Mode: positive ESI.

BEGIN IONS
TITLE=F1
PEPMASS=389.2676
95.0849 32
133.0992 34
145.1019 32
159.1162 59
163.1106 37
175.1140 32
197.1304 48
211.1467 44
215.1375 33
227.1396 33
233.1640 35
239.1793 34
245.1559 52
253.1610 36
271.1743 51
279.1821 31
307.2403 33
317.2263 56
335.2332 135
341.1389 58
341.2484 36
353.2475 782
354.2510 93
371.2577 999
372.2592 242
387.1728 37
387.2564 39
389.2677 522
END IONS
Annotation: Ion C24H37O4+, likely [M+H]+ of C24H36O4; structure open. This scan alone may not settle the call. Eluted at 3.9 min.
Candidates, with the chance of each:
- 3,12-Diketocholanic acid, CC(CCC(=O)O)C1CCC2C3CCC4CC(=O)CCC4(C)C3CC(=O)C12C as [M+H]+: 0.22
- 7-Ketodeoxycholic acid, CC(CCC(=O)O)C1CCC2C3C(=O)CC4CC(O)CCC4(C)C3CC(O)C12C as [M+H-H2O]+: 0.03
- none of these: 0.75
Annotated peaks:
- 159.1162 = C12H15+
- 317.2263 = C24H29+ loss of H8O4
- 353.2475 = C24H33O2+ loss of 2 H2O
- 371.2577 = C24H35O3+ loss of H2O
- 389.2677 = precursor

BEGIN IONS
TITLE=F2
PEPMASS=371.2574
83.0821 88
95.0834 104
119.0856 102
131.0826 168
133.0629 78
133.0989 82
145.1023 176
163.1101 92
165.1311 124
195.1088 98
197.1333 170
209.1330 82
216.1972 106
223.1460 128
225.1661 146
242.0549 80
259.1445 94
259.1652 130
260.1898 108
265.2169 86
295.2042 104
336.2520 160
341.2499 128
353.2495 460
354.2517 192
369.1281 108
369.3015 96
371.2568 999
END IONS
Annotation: Best ion formula, uncertain: C24H35O3+. Eluted at 3.9 min.

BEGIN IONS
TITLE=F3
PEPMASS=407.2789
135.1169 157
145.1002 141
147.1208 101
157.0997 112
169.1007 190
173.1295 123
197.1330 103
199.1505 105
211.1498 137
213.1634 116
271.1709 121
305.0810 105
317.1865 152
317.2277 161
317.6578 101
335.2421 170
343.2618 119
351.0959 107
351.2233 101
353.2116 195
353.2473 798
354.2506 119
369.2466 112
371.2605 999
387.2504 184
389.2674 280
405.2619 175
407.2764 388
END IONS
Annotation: Composition C24H39O5+; not identified further. Eluted at 3.9 min.

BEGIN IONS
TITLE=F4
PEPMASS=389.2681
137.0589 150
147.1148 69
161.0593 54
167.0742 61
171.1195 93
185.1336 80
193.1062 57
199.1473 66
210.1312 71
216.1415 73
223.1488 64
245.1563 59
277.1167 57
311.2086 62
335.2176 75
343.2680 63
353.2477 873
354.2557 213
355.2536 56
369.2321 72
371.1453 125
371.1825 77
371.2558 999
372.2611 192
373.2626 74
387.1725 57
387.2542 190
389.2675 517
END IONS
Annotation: Composition C24H37O4+; not identified further. This scan alone may not settle the call. Eluted at 3.9 min.

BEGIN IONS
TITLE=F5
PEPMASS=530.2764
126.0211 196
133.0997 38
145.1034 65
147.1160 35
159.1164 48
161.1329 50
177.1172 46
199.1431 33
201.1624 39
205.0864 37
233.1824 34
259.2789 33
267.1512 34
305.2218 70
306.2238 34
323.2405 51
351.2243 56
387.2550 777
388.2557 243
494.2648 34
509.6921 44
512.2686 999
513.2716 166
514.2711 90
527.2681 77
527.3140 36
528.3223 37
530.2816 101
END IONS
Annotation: Candidate ion formulas, none certain: C26H44NO8S+ 0.25. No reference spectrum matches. Eluted at 3.9 min.

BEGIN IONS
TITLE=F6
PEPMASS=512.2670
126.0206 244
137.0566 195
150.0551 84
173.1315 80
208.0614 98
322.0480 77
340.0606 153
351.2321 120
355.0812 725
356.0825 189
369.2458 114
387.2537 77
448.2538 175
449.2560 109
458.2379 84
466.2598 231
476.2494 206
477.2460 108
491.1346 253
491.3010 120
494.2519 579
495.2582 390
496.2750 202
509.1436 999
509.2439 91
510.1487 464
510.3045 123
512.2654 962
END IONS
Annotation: Best ion formula, uncertain: C26H42NO7S+. Eluted at 3.9 min.

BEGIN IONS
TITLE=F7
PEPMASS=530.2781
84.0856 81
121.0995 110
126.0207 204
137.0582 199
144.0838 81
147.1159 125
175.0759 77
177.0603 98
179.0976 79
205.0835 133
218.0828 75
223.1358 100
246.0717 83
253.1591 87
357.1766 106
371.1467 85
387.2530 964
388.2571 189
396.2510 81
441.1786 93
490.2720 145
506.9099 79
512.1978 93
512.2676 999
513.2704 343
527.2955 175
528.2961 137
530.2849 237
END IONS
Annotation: Best ion formula, uncertain: C26H44NO8S+. Another ion of the same compound would help confirm this. Eluted at 3.9 min.
Annotated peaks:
- 144.0838 = C7H14NS+
- 147.1159 = C11H15+
- 175.0759 = C11H11O2+
- 223.1358 = C10H23O3S+
- 253.1591 = C18H21O+
- 357.1766 = C17H27NO7+•
- 387.2530 = C24H35O4+ loss of C2H9NO4S
- 512.2676 = C26H42NO7S+ loss of H2O

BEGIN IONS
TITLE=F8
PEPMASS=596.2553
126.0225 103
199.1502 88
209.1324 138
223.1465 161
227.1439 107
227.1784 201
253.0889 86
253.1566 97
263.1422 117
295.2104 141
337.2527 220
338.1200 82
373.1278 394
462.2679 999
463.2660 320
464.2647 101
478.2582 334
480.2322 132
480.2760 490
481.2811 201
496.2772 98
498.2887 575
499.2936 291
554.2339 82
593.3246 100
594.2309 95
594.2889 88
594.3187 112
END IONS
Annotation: [M+H]+ of C26H45NO10S2; a weak lead is 3-Sulfocholyltaurine, CC(CCC(=O)NCCS(=O)(=O)O)C1CCC2C3C(O)CC4CC(OS(=O)(=O)O)CCC4(C)C3CC(O)C12C or something close to it. Class: Steroids and steroid derivatives. Eluted at 3.9 min.
Candidates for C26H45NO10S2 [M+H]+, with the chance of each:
- 3-Sulfocholyltaurine, CC(CCC(=O)NCCS(=O)(=O)O)C1CCC2C3C(O)CC4CC(OS(=O)(=O)O)CCC4(C)C3CC(O)C12C: 0.31
- CC(CCC(=O)NCCS(=O)(=O)O)C1CCC2C3C(OS(=O)(=O)O)CC4CC(O)CCC4(C)C3CC(O)C12C: 0.05
- none of these: 0.64
Annotated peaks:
- 126.0225 = C2H8NO3S+
- 209.1324 = C16H17+
- 227.1784 = C17H23+
- 253.0889 = C13H17O3S+
- 263.1422 = C19H19O+
- 295.2104 = C14H31O6+
- 337.2527 = C24H33O+
- 462.2679 = C22H40NO9+ loss of C4H6OS2
- 464.2647 = C25H38NO7+ loss of CH8O3S2
- 496.2772 = C23H46NO6S2+ loss of C3O4
- 498.2887 = C26H44NO6S+ loss of H2O4S
- 499.2936 = C26H45NO6S+•

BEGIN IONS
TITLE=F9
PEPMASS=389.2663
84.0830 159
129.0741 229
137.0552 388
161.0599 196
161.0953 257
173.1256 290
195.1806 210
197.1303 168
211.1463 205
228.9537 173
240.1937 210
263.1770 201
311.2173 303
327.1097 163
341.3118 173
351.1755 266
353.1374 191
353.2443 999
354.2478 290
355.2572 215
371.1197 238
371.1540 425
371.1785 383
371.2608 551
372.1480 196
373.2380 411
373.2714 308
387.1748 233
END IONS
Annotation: Mass differences fit 2 H2O to 353.2443. No confident formula. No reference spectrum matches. Eluted at 3.9 min.

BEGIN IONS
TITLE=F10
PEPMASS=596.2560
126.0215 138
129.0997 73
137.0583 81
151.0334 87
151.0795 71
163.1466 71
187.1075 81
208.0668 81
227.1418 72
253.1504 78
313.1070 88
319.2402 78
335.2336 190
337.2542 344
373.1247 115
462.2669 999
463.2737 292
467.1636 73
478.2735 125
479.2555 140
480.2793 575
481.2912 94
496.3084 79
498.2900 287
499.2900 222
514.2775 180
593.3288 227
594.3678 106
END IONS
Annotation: Ion C26H46NO10S2+, likely [M+H]+ of C26H45NO10S2; structure open. Eluted at 3.9 min.

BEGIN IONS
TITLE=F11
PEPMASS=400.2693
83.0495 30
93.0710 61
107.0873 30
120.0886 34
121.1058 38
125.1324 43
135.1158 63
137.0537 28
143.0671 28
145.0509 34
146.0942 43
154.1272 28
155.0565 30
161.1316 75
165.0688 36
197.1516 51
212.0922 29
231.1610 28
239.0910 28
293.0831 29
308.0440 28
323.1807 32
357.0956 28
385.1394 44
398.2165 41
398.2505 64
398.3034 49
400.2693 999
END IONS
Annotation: Best ion formula, uncertain: C21H38NO6+. This scan alone may not settle the call. Eluted at 3.9 min.

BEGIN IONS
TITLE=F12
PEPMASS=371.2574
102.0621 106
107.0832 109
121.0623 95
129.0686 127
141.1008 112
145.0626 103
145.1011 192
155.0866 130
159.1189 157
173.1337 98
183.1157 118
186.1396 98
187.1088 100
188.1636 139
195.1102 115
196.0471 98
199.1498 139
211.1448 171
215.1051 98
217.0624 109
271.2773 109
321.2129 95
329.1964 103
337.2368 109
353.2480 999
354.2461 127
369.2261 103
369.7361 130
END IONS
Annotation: Mass differences fit H2O to 353.2480. Candidate ion formulas, none certain: C24H35O3+ 0.64. Under C24H35O3+: assigned ions: 353.2480 C24H33O2+, 183.1157 C14H15+, 145.1011 C11H13+. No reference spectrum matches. Eluted at 3.9 min.

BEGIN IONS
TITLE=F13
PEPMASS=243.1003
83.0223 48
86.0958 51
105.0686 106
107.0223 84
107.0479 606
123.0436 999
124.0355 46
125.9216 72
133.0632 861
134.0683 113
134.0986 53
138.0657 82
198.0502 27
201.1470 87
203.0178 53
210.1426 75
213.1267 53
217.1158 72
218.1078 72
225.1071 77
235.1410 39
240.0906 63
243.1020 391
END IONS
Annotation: Composition C15H15O3+; not identified further. This scan alone may not settle the call. Eluted at 4.0 min.

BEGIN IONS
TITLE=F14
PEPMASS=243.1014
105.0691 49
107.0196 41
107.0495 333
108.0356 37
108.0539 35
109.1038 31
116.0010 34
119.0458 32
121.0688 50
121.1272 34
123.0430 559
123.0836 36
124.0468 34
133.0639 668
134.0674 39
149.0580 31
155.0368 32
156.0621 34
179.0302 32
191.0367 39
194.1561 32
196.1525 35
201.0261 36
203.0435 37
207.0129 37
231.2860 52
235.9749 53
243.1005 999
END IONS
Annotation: Ion C15H15O3+, likely [M+H]+ of C15H14O3; structure open. This scan alone may not settle the call. Eluted at 4.0 min.
Candidates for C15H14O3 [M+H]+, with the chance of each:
- Equol, Oc1ccc(C2COc3cc(O)ccc3C2)cc1: 0.31
- 3-(3-hydroxyphenyl)-3,4-dihydro-2H-1-benzopyran-7-ol, Oc1cccc(C2COc3cc(O)ccc3C2)c1: 0.03
- none of these: 0.66
Annotated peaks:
- 105.0691 = C8H9+ loss of C7H6O3
- 107.0495 = C7H7O+ loss of C8H8O2
- 123.0430 = C7H7O2+ loss of C8H8O
- 133.0639 = C9H9O+ loss of C6H6O2
- 243.1005 = precursor

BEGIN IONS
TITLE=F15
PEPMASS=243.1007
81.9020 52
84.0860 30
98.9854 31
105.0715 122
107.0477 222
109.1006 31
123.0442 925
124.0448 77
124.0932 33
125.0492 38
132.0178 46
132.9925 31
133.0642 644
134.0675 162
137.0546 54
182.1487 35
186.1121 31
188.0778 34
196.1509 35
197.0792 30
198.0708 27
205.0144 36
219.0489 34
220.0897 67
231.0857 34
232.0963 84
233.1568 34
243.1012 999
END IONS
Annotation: Ion C15H15O3+, likely [M+H]+ of C15H14O3; structure open. This scan alone may not settle the call. Eluted at 4.0 min.
Candidates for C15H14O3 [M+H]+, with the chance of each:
- Equol, Oc1ccc(C2COc3cc(O)ccc3C2)cc1: 0.19
- 3-(3-hydroxyphenyl)-3,4-dihydro-2H-1-benzopyran-7-ol, Oc1cccc(C2COc3cc(O)ccc3C2)c1: 0.04
- none of these: 0.77
Annotated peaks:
- 123.0442 = C7H7O2+ loss of C8H8O
- 133.0642 = C9H9O+ loss of C6H6O2
- 243.1012 = precursor

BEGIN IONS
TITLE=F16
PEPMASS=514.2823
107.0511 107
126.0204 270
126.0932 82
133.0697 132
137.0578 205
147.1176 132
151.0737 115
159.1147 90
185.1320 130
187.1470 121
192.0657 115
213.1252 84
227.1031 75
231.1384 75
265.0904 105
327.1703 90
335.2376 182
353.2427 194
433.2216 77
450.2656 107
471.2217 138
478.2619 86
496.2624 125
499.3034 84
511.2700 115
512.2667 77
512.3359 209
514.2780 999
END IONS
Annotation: Mass differences fit 2 H2O to 478.2619, CH2O2 + H2O to 450.2656. No confident formula. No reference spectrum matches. Eluted at 4.0 min.

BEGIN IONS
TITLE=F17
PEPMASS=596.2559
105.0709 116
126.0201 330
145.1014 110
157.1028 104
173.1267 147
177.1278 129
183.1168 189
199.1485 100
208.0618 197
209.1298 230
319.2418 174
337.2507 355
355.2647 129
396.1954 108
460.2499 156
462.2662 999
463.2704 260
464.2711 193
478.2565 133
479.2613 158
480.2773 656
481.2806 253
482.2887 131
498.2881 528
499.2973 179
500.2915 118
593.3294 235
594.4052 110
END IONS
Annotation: Composition C26H46NO10S2+; not identified further. Eluted at 4.0 min.

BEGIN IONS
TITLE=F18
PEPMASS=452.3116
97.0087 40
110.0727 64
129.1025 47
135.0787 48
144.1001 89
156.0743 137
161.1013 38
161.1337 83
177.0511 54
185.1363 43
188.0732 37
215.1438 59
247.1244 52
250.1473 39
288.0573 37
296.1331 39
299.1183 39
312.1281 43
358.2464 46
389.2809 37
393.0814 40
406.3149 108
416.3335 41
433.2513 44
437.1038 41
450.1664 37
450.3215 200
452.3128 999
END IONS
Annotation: Best ion formula, uncertain: C24H42N3O5+. This scan alone may not settle the call. Eluted at 4.0 min.

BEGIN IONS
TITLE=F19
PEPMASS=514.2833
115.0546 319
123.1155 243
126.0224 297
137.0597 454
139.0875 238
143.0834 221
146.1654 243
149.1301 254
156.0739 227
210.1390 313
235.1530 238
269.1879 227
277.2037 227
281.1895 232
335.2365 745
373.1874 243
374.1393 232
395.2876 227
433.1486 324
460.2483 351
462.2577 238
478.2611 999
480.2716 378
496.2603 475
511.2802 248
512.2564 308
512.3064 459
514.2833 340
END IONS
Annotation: Best ion formula, uncertain: C26H44NO7S+. Eluted at 4.1 min.

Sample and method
Species: Mus musculus
MS platform: maXis
Treatment: poly I:C, Streptococcus
Material: feces
Study: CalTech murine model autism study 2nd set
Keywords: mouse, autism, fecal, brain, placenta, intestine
